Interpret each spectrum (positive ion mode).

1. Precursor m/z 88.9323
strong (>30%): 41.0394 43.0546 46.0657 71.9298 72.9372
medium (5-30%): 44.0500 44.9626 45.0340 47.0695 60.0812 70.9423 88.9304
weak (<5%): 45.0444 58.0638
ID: Likely iron adduct ion: FeHO2+.

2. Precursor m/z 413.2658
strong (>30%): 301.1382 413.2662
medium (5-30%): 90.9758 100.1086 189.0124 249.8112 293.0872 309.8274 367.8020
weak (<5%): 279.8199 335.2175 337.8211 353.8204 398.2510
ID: Ion formula C24H38NaO4+; adduct and structure open.

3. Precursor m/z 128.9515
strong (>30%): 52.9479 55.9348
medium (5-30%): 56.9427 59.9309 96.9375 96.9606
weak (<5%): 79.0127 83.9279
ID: Likely inorganic or metal-containing ion.

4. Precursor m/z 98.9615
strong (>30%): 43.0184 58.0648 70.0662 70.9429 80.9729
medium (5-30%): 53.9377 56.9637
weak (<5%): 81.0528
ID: Likely inorganic or metal-containing ion.

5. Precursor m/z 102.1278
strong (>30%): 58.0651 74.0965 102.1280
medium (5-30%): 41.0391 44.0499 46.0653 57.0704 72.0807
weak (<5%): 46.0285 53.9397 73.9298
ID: Fragments: 74.0965 C4H12N+, 58.0651 C3H8N+, 46.0653 C2H8N+. Likely Triethylamine, CCN(CC)CC (C6H15N, [M+H]+). Class: Organonitrogen compounds.
Possible structures for C6H15N [M+H]+ (probability): 0.80 Triethylamine, CCN(CC)CC; 0.20 not listed

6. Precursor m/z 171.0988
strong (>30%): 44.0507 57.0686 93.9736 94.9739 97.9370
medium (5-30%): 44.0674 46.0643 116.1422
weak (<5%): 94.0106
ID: Fragments with one fitting formula: 46.0643 C2H8N+.

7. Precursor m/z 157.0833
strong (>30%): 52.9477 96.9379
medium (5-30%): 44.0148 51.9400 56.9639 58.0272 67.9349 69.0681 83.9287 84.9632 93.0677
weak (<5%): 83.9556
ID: Likely inorganic or metal-containing ion.

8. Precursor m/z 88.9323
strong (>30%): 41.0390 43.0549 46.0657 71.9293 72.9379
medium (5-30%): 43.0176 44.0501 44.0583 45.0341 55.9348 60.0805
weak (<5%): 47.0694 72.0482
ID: Likely iron adduct ion: FeHO2+.

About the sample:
Organism: Homo sapiens
Mass spectrometer: 6545 Q-TOF LC/MS
Study: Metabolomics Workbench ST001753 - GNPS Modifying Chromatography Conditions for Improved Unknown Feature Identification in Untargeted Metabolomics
